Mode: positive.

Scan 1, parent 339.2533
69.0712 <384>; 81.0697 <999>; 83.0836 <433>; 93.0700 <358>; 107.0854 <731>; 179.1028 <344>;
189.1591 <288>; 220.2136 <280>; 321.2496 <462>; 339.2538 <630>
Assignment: Composition C20H35O4+; not identified further. Much of the strong signal is not assigned to this ion.

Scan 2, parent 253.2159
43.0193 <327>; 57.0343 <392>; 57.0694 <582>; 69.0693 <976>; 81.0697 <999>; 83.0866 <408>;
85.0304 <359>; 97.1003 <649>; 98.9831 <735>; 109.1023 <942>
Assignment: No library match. No confident formula. Fragments with one fitting formula: 97.1003 C7H13+, 83.0866 C6H11+, 81.0697 C6H9+, 69.0693 C5H9+, 57.0694 C4H9+, 57.0343 C3H5O+.

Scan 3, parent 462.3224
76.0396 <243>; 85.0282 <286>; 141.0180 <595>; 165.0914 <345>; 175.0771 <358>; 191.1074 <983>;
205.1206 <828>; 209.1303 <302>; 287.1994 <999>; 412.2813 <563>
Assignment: Best ion formula, uncertain: C27H44NO5+. (p = 0.74).
Annotated peaks: 76.0396 = C2H6NO2+; 85.0282 = C4H5O2+; 141.0180 = C6H5O4+; 165.0914 = C10H13O2+; 191.1074 = C12H15O2+; 205.1206 = C13H17O2+; 287.1994 = C19H27O2+ loss of C8H17NO3; 412.2813 = C26H38NO3+ loss of CH6O2

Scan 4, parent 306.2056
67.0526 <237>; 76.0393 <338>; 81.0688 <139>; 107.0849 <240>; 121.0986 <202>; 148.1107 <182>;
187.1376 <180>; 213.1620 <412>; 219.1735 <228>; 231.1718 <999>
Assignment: Best ion formula, uncertain: C18H28NO3+.

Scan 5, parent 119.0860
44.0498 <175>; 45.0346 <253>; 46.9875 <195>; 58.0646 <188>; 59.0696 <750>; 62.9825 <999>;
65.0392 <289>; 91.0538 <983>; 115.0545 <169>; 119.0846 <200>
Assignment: Best ion formula, uncertain: C9H11+. Much of the strong signal is not assigned to this ion.

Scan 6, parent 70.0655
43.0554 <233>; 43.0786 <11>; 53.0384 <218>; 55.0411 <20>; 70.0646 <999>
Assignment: Composition C4H8N+; not identified further.

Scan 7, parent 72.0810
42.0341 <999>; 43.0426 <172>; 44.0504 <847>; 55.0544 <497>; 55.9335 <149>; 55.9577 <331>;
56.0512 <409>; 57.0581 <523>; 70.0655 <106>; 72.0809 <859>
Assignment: Ion C4H10N+, likely [M+H]+ of C4H9N; structure open. (p = 0.94).
Annotated peaks: 42.0341 = C2H4N+ loss of C2H6; 44.0504 = C2H6N+ loss of C2H4; 55.0544 = C4H7+ loss of NH3; 72.0809 = C4H10N+ (precursor)

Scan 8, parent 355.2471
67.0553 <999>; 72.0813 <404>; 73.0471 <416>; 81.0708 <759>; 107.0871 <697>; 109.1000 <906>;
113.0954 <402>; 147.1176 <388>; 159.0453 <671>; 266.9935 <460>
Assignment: Best ion formula, uncertain: C20H35O5+.

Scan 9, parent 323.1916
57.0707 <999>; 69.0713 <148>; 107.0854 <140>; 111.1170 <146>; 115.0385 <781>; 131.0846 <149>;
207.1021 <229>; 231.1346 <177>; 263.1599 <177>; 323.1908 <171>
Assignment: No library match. No confident formula. Fragments with one fitting formula: 115.0385 C5H7O3+, 111.1170 C8H15+, 107.0854 C8H11+, 57.0707 C4H9+.

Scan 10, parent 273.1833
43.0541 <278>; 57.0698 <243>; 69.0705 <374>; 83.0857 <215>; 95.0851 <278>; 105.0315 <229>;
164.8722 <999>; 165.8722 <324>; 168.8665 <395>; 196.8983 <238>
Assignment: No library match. No confident formula. Fragments with one fitting formula: 95.0851 C7H11+, 83.0857 C6H11+, 69.0705 C5H9+, 57.0698 C4H9+, 43.0541 C3H7+.

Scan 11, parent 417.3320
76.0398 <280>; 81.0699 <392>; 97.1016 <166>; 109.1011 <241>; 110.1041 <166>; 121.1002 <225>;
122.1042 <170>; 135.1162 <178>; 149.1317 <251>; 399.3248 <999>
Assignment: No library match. No confident formula. Fragments with one fitting formula: 135.1162 C10H15+, 109.1011 C8H13+, 97.1016 C7H13+, 81.0699 C6H9+, 76.0398 C2H6NO2+.

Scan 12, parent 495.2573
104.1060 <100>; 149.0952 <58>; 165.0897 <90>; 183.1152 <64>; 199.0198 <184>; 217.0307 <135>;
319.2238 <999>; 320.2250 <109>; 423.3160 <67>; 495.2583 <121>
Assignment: Best ion formula, uncertain: C24H40NaO9+. (p = 0.57).
Annotated peaks: 149.0952 = C10H13O+; 165.0897 = C10H13O2+; 199.0198 = C6H8NaO6+; 217.0307 = C6H10NaO7+; 319.2238 = C18H32NaO3+ loss of C6H8O6; 495.2583 = C24H40NaO9+ (precursor)

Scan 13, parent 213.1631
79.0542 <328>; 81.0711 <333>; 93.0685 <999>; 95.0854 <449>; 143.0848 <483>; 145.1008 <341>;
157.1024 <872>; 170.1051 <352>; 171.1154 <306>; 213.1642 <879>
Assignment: Composition C16H21+; not identified further.

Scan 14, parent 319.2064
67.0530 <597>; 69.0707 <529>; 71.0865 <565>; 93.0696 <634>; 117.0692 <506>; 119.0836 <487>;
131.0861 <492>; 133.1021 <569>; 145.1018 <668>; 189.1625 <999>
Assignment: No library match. No confident formula. Fragments with one fitting formula: 145.1018 C11H13+, 133.1021 C10H13+, 131.0861 C10H11+, 117.0692 C9H9+, 93.0696 C7H9+, 71.0865 C5H11+, 69.0707 C5H9+.

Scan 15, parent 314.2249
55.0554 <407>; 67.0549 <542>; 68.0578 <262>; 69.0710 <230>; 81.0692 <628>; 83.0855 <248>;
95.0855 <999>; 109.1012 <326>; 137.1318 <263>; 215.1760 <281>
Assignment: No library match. No confident formula. Fragments with one fitting formula: 137.1318 C10H17+, 109.1012 C8H13+, 95.0855 C7H11+, 83.0855 C6H11+, 81.0692 C6H9+, 69.0710 C5H9+, 67.0549 C5H7+.

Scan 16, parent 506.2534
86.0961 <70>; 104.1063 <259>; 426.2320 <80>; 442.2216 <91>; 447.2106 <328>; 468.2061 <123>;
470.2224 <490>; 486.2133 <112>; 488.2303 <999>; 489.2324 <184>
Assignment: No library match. No confident formula. Fragments with one fitting formula: 104.1063 C5H14NO+, 86.0961 C5H12N+. Possible markers: 104.1063 (choline).

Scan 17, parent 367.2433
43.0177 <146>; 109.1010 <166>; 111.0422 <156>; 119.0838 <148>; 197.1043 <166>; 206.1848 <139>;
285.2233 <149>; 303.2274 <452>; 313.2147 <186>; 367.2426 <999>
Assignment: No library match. No confident formula. Mass differences fit CH2O2 + H2O to 303.2274. Fragments with one fitting formula: 109.1010 C8H13+, 43.0177 C2H3O+.

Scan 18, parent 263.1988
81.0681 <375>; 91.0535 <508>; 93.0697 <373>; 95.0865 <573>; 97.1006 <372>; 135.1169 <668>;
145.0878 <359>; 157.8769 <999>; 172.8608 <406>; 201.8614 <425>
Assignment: Best ion formula, uncertain: C17H27O2+. The call may need more than this one scan. Much of the strong signal is not assigned to this ion.

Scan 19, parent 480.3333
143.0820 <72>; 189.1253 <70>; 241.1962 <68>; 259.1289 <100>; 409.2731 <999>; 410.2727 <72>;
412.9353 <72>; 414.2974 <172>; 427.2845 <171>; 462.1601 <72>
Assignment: Best ion formula, uncertain: C27H46NO6+. Likely class: Steroids and steroid derivatives. (p = 0.87).
Annotated peaks: 241.1962 = C18H25+; 409.2731 = C27H37O3+ loss of H9NO3; 427.2845 = C27H39O4+ loss of 2 H2O + NH3
Possible structures for C27H42O6 [M+NH4]+ (probability): 0.13 3-dehydroecdysone, CC(C(O)CCC(C)(C)O)C1CCC2(O)C3=CC(=O)C4CC(=O)C(O)CC4(C)C3CCC12C; 0.04 2-dehydroecdysone, CC(C(O)CCC(C)(C)O)C1CCC2(O)C3=CC(=O)C4CC(O)C(=O)CC4(C)C3CCC12C; 0.83 other

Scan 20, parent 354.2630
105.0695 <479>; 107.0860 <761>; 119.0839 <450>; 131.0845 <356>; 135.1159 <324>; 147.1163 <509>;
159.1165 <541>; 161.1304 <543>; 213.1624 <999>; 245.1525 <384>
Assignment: Best ion formula, uncertain: C20H36NO4+. (p = 0.71).
Annotated peaks: 105.0695 = C8H9+; 107.0860 = C8H11+; 131.0845 = C10H11+; 135.1159 = C10H15+; 147.1163 = C11H15+; 159.1165 = C12H15+ loss of C8H21NO4

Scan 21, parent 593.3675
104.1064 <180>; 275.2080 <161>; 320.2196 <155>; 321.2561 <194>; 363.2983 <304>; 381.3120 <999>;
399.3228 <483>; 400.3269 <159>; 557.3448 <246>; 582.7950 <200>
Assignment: Best ion formula, uncertain: C33H53O9+. Likely class: Steroids and steroid derivatives. (p = 0.83).
Annotated peaks: 321.2561 = C24H33+; 381.3120 = C27H41O+; 399.3228 = C27H43O2+ loss of C6H10O7; 557.3448 = C33H49O7+ loss of 2 H2O

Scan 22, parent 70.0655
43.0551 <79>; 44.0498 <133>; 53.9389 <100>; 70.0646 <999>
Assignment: Composition C4H8N+; not identified further. (p = 0.92).
Annotated peaks: 43.0551 = C3H7+ loss of HCN; 44.0498 = C2H6N+ loss of C2H2; 70.0646 = C4H8N+ (precursor)

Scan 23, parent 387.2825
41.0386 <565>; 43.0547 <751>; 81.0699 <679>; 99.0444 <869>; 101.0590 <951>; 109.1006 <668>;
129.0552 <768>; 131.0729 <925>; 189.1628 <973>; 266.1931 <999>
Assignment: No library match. No confident formula. Fragments with one fitting formula: 129.0552 C6H9O3+, 109.1006 C8H13+, 99.0444 C5H7O2+, 81.0699 C6H9+, 43.0547 C3H7+, 41.0386 C3H5+.

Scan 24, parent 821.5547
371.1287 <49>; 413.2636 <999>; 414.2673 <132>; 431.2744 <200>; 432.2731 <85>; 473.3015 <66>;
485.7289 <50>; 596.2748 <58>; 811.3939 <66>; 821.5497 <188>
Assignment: Best ion formula, uncertain: C48H78NaO9+. (p = 0.57).
Annotated peaks: 413.2636 = C24H38NaO4+; 473.3015 = C30H42NaO3+; 821.5497 = C48H78NaO9+ (precursor)
Possible structures for C48H78O9 [M+Na]+ (probability): 0.13 CC(CCC(=O)OC1CCC2(C)C(C1)CC(O)C1C2CC(O)C2(C)C(C(C)CCC(=O)O)CCC12)C1CCC2C3C(O)CC4CC(O)CCC4(C)C3CC(O)C12C; 0.08 CC(CCC(=O)OC(=O)CCC(C)C1CCC2C3C(O)CC4CC(O)CCC4(C)C3CC(O)C12C)C1CCC2C3C(O)CC4CC(O)CCC4(C)C3CC(O)C12C; 0.79 other

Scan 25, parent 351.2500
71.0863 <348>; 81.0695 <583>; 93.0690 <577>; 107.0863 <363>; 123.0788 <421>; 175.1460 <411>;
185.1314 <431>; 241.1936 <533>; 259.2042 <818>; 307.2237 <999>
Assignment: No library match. Ranked ion formulas (unconfirmed): C19H36NaO4+ 0.12. Fragments with one fitting formula: 107.0863 C8H11+, 81.0695 C6H9+, 71.0863 C5H11+.

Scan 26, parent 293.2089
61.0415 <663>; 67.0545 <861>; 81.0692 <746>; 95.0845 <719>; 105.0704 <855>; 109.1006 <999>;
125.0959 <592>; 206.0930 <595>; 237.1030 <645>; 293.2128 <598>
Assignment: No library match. No confident formula. Fragments with one fitting formula: 109.1006 C8H13+, 81.0692 C6H9+, 67.0545 C5H7+.

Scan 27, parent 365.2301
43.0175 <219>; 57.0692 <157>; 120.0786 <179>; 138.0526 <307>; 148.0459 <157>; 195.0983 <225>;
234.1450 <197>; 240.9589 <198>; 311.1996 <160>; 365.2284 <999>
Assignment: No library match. No confident formula. Mass differences fit 3 H2O to 311.1996. Fragments with one fitting formula: 57.0692 C4H9+, 43.0175 C2H3O+.

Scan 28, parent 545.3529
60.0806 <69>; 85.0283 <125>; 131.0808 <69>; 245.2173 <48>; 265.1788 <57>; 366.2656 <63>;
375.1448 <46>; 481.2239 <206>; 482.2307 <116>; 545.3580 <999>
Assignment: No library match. No confident formula. Fragments with one fitting formula: 131.0808 C5H11N2O2+, 85.0283 C4H5O2+, 60.0806 C3H10N+. Possible markers: 85.0283 (the acylcarnitine marker).

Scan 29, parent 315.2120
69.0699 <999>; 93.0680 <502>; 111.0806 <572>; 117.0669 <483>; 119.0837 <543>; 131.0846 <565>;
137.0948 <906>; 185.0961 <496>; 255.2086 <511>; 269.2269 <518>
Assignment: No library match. No confident formula. Fragments with one fitting formula: 69.0699 C5H9+.

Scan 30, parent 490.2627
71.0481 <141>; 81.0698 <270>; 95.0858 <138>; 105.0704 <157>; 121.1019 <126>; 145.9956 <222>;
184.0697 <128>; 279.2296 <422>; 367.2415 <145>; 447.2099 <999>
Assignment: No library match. No confident formula. Fragments with one fitting formula: 121.1019 C9H13+, 105.0704 C8H9+, 95.0858 C7H11+, 81.0698 C6H9+.

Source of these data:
Sample origin: Homo sapiens
Instrument: 6545 Q-TOF LC/MS
Data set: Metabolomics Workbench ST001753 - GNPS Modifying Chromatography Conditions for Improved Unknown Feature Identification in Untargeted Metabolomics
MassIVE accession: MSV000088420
